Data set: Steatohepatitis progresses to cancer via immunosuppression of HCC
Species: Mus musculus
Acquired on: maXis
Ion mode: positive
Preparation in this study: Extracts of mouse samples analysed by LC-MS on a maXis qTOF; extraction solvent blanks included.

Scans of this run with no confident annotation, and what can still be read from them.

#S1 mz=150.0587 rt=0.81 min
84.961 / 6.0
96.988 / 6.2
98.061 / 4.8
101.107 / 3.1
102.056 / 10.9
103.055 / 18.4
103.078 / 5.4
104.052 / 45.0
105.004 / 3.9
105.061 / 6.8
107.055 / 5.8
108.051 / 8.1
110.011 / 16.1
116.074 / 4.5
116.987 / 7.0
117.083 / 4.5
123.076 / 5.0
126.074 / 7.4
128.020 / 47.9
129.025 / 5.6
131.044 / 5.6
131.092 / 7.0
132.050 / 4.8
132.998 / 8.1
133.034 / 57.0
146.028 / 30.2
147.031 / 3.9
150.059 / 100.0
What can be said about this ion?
The ion is C5H12NO2S+. This scan alone may not settle the call.

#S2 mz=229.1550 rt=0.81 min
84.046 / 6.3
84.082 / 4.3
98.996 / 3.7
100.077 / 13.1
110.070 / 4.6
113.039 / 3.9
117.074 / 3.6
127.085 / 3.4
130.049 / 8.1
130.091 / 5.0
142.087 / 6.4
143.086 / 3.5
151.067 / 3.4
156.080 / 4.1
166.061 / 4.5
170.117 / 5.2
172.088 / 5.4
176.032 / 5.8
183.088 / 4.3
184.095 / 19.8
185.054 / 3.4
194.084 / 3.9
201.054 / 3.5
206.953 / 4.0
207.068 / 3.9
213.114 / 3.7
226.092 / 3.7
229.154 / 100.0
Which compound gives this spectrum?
Ion formula probably C11H21N2O3+. The call may need more than this one scan.

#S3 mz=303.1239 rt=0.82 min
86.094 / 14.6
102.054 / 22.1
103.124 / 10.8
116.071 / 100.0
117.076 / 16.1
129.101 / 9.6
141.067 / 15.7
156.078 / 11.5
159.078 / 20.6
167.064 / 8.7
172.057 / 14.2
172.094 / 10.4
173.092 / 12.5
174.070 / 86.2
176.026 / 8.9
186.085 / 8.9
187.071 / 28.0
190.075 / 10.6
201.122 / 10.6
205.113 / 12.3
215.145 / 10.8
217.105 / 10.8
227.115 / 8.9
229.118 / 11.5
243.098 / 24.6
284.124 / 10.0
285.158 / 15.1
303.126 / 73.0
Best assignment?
By mass alone: 116.071 C5H10NO2+, 103.124 C5H15N2+, 102.054 C4H8NO2+.

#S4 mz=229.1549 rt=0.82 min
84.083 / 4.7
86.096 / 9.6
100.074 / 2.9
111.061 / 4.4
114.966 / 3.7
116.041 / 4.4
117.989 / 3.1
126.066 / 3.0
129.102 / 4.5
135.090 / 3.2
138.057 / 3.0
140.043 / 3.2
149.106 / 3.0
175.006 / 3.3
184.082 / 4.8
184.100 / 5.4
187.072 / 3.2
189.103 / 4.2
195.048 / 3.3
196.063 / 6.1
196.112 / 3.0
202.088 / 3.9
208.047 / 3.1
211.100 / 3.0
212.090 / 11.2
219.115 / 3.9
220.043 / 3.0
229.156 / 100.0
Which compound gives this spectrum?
Ion formula probably C11H21N2O3+. This scan alone may not settle the call.

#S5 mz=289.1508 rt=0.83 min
86.096 / 9.9 [C5H12N+]
87.055 / 10.5 [C3H7N2O+]
102.054 / 6.9 [C4H8NO2+]
116.072 / 14.1
118.086 / 17.3 [C5H12NO2+]
125.070 / 9.1 [C6H9N2O+]
127.032 / 8.1
127.051 / 8.1 [C5H7N2O2+]
129.099 / 7.0
130.046 / 10.2
140.034 / 7.8 [C6H6NO3+]
143.116 / 8.2 [C7H15N2O+]
148.064 / 10.3
160.110 / 16.7
166.094 / 6.9
171.114 / 7.0 [C8H15N2O2+]
175.072 / 7.5 [C6H11N2O4+]
184.095 / 10.9
187.141 / 19.0
209.097 / 15.5
212.089 / 7.5
230.104 / 42.7 [C10H16NO5+]
256.094 / 7.0
272.129 / 6.3
272.171 / 14.8
285.049 / 6.6
287.131 / 6.7
289.149 / 100.0 [C11H21N4O5+ (precursor)]
Identity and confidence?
Likely formula C11H20N4O5 ([M+H]+, ion C11H21N4O5+). This scan alone may not settle the call. Estimated probability 0.76.

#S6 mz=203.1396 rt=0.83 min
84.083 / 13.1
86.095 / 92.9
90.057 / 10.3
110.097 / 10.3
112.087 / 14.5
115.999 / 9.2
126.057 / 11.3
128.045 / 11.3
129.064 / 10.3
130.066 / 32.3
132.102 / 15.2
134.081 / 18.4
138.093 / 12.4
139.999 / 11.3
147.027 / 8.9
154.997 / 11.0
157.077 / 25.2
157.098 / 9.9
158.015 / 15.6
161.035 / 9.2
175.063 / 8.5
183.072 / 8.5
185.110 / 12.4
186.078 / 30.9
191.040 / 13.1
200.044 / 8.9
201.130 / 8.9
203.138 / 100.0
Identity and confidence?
The ion is C9H19N2O3+. This scan alone may not settle the call.

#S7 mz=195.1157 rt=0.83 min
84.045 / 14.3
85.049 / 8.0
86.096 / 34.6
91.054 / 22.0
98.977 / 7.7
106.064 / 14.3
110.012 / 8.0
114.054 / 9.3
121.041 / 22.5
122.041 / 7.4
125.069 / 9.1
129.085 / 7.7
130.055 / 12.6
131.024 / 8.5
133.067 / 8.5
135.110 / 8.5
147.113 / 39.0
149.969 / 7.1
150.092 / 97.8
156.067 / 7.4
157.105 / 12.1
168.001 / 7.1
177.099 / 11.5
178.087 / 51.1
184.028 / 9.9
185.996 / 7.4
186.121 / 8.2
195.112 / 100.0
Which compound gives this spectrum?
Losses from the precursor: CH4S to 147.113. By mass alone: 91.054 C7H7+, 86.096 C5H12N+, 84.045 C4H6NO+.

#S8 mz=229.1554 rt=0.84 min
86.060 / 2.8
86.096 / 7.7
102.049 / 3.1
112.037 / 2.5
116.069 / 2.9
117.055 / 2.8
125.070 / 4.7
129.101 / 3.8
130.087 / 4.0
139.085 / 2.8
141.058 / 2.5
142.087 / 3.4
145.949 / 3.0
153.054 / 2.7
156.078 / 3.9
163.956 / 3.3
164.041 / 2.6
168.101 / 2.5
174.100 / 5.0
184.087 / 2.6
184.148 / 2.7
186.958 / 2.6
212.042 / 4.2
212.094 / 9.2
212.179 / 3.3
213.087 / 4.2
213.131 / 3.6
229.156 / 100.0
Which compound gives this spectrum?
Ion formula probably C11H21N2O3+. This scan alone may not settle the call.

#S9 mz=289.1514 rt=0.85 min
83.871 / 6.5
84.044 / 10.7 [C4H6NO+]
86.096 / 16.4 [C5H12N+]
127.043 / 5.5
130.045 / 9.0
131.029 / 5.5
131.054 / 6.3
132.103 / 5.6 [C6H14NO2+]
141.065 / 9.5 [C6H9N2O2+]
148.058 / 5.0
160.109 / 27.6
171.113 / 9.2 [C8H15N2O2+]
173.053 / 5.4
173.094 / 5.0
175.111 / 8.5
182.099 / 5.3
187.146 / 14.1
212.090 / 8.1
230.104 / 23.1 [C10H16NO5+]
232.120 / 5.0 [C10H18NO5+]
246.092 / 7.1
246.165 / 5.1
254.109 / 8.2
255.084 / 5.9
272.025 / 5.1
272.124 / 9.5 [C11H18N3O5+]
274.113 / 5.3
289.150 / 100.0 [C11H21N4O5+ (precursor)]
Best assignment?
Likely formula C11H20N4O5 ([M+H]+, ion C11H21N4O5+). This scan alone may not settle the call. Estimated probability 0.83.

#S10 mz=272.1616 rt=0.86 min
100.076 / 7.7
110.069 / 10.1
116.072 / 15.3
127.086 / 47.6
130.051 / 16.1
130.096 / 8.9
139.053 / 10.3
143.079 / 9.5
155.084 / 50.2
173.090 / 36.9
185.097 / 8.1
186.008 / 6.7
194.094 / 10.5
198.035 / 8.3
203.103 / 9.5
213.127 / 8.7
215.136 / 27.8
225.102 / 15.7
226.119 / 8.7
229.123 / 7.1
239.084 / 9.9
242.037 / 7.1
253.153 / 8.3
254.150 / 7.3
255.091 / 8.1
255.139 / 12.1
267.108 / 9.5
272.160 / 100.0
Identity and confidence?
Losses from the precursor: H2O to 254.150, C2H6O to 226.119.

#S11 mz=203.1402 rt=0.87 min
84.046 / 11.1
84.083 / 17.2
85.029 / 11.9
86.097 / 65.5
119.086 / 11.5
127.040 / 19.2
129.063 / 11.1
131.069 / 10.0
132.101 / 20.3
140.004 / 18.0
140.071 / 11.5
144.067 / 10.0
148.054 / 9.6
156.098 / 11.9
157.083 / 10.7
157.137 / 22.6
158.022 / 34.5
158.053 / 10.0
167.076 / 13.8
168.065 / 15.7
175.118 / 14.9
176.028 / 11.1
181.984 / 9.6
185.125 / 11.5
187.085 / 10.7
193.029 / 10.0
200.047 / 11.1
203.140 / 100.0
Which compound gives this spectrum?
Ion formula probably C9H19N2O3+.

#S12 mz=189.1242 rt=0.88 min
84.081 / 27.8 [C5H10N+]
86.097 / 62.2 [C5H12N+]
87.099 / 12.1
88.038 / 9.5 [C3H6NO2+]
102.056 / 10.0 [C4H8NO2+]
114.090 / 16.1 [C6H12NO+]
123.054 / 97.1 [C6H7N2O+]
124.062 / 11.7
126.030 / 82.2
126.093 / 10.0 [C7H12NO+]
127.026 / 12.8
130.087 / 17.6 [C6H12NO2+]
132.100 / 31.2 [C6H14NO2+]
141.101 / 11.5 [C7H13N2O+]
143.118 / 33.6 [C7H15N2O+]
144.042 / 84.1
147.116 / 19.3
148.063 / 8.5
158.104 / 13.2
161.048 / 10.4
165.116 / 14.7
167.038 / 10.2
170.061 / 10.2
171.149 / 11.1
172.095 / 11.1
174.056 / 15.8
183.151 / 8.9
189.124 / 100.0 [C8H17N2O3+ (precursor)]
Which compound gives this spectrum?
Likely formula C8H16N2O3 ([M+H]+, ion C8H17N2O3+). Likely class: Carboxylic acids and derivatives. Estimated probability 0.89.

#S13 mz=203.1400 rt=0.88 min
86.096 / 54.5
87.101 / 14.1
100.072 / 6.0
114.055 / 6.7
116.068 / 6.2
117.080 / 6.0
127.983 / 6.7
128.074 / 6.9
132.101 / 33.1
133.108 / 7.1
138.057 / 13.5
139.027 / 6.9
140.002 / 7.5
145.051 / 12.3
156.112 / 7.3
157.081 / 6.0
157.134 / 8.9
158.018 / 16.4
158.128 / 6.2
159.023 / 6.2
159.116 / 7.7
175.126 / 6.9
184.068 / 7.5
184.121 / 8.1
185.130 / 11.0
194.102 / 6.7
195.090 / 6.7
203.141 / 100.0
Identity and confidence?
Likely formula C9H18N2O3 ([M+H]+, ion C9H19N2O3+).

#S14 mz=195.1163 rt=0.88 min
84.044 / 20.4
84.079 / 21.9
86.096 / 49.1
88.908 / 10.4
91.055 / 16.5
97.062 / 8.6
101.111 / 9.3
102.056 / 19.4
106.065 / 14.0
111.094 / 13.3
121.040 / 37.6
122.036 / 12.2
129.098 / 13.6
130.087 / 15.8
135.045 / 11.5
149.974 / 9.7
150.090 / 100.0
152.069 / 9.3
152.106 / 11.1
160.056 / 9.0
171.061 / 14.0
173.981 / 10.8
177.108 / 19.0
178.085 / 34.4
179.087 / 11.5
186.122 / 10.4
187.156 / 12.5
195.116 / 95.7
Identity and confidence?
By mass alone: 102.056 C4H8NO2+, 86.096 C5H12N+.

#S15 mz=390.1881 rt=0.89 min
84.081 / 15.8 [C5H10N+]
86.098 / 28.4 [C5H12N+]
102.053 / 8.8
116.072 / 7.8 [C5H10NO2+]
120.073 / 9.2
127.095 / 8.3
130.049 / 22.1 [C5H8NO3+]
131.904 / 6.5
132.102 / 100.0 [C6H14NO2+]
134.081 / 9.5 [C5H12NO3+]
136.042 / 6.1
148.066 / 8.5
149.024 / 6.5 [C8H5O3+]
163.054 / 8.7 [C13H7+]
166.088 / 9.2
182.085 / 17.5
183.071 / 6.1
193.080 / 6.1 [C6H13N2O5+]
201.123 / 16.0 [C9H17N2O3+]
204.021 / 6.3
229.123 / 9.0 [C15H17O2+]
259.094 / 30.8
260.094 / 7.1
313.187 / 7.5
343.051 / 6.1
376.080 / 6.3
388.156 / 9.5
388.200 / 16.0
Identity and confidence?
Ion formula probably C16H28N3O8+. The call may need more than this one scan. Estimated probability 0.53.
